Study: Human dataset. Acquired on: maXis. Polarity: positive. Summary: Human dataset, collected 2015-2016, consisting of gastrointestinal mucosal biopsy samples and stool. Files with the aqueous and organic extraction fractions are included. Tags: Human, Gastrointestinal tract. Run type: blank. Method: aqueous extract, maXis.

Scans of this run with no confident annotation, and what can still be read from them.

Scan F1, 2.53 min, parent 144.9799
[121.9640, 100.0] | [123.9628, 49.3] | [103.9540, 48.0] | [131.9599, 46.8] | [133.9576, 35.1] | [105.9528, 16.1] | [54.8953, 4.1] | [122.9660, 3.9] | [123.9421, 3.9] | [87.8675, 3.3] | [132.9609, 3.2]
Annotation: Reads as inorganic or metal-containing ion.

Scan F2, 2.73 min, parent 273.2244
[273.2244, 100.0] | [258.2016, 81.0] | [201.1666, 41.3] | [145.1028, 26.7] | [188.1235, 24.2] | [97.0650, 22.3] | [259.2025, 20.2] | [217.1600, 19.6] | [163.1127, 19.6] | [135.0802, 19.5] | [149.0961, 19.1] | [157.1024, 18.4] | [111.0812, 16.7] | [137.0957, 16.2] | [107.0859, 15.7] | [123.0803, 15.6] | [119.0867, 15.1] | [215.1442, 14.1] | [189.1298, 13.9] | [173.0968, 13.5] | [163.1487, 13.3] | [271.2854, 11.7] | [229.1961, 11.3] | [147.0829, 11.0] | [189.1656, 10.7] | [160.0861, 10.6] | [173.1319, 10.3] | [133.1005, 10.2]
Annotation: Formula candidates: C16H33OS+ (73% of fragment height). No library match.

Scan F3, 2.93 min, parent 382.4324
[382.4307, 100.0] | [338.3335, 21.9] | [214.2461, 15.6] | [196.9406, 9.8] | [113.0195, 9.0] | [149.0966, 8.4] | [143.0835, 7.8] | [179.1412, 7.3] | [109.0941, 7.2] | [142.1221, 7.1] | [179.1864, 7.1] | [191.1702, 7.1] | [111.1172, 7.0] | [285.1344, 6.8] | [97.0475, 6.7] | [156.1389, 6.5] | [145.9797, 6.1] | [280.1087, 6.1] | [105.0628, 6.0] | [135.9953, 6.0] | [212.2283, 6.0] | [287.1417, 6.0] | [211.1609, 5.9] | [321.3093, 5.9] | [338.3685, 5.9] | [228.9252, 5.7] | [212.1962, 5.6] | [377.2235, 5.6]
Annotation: No confident formula. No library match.

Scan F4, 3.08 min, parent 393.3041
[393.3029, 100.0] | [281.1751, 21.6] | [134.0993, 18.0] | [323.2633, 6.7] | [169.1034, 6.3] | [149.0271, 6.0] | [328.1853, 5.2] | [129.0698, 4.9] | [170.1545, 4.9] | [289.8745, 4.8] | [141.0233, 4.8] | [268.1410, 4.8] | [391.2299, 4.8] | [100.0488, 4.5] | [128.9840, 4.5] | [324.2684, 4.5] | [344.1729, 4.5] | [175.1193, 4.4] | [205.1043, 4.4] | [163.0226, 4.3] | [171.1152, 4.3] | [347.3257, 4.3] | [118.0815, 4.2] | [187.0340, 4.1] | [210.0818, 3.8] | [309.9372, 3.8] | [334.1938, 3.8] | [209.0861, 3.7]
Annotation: No confident formula. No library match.

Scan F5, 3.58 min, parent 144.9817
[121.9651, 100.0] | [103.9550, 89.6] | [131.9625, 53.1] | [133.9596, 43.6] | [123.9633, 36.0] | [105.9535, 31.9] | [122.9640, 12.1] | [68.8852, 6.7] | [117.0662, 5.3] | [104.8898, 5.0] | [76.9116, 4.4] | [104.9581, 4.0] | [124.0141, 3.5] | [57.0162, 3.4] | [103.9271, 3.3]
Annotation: Reads as inorganic or metal-containing ion.

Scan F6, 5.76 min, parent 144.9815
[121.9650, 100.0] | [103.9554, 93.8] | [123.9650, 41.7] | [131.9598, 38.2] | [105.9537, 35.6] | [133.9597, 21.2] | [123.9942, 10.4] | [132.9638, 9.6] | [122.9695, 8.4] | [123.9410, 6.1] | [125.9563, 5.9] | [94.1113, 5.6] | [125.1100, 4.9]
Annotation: Reads as inorganic or metal-containing ion.

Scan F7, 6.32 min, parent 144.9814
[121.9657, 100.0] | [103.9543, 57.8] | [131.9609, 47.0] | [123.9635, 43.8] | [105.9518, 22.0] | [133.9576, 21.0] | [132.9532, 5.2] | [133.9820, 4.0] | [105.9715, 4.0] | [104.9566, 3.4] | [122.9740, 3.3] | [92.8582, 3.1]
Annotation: Reads as inorganic or metal-containing ion.

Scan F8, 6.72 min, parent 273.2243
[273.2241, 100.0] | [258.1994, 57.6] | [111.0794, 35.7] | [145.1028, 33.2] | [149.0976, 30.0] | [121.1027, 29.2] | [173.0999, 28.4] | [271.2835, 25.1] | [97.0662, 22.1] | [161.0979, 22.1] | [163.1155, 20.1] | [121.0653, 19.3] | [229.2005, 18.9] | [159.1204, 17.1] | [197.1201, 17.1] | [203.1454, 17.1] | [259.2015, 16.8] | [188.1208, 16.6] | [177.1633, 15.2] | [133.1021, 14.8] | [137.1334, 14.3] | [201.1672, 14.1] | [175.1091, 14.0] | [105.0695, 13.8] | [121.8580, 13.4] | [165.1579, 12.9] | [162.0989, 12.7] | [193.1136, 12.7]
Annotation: Formula candidates: C16H33OS+ (65% of fragment height). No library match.
